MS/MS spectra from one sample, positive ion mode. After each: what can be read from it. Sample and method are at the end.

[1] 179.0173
M 5-25% | 79.0192	119.0173	119.0483	125.9633	135.0773	148.0058	157.0241	168.9601	176.9715
VS 60-100% | 101.0032 [C2H6NaOS+ (loss of C2H6OS)]
Annotation: Composition C4H12NaO2S2+; not identified further. A better scan would help confirm this. Eluted at 2.9 min.

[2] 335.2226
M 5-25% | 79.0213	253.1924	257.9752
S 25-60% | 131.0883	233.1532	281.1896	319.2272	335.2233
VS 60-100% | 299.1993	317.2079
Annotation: Mass differences fit 2 H2O to 299.1993, 3 H2O to 281.1896. Eluted at 2.9 min.

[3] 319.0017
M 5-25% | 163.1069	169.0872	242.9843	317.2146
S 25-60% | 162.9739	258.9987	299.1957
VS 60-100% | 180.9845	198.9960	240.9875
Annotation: Unassigned. Eluted at 2.9 min.

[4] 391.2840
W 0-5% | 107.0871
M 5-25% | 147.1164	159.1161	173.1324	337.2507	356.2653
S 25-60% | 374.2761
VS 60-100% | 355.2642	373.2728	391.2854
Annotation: Composition C24H39O4+; not identified further. A better scan would help confirm this. Eluted at 3.0 min.

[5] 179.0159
M 5-25% | 84.9610	102.0041	102.9023	133.0992	133.9566	134.9584	148.0047	150.1026	164.1358
VS 60-100% | 101.0032 [C2H6NaOS+ (loss of C2H6OS)]
Annotation: Composition C4H12NaO2S2+; not identified further. A better scan would help confirm this. Eluted at 3.0 min.

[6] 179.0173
M 5-25% | 84.9531	119.0461	134.9608	137.1237	151.0751	154.9471	156.9762	162.9733
S 25-60% | 118.0070
VS 60-100% | 101.0026 [C2H6NaOS+ (loss of C2H6OS)]
Annotation: Composition C4H12NaO2S2+; not identified further. A better scan would help confirm this. Eluted at 3.0 min.

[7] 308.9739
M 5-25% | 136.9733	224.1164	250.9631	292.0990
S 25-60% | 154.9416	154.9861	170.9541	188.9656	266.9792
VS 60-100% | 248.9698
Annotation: Not annotated. Eluted at 3.0 min.

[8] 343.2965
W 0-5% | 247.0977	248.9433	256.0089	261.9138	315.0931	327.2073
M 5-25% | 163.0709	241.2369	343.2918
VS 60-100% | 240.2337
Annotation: Best ion formula, uncertain: C19H39N2O3+. A better scan would help confirm this. Eluted at 3.1 min.

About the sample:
Organism: Mus musculus
Instrument: Bruker impact HD (Q-TOF)
Sample: time: embryonic day 15.5
Study: Maternal and fetal metabolites during MIA (mosue) E15.5
Accession: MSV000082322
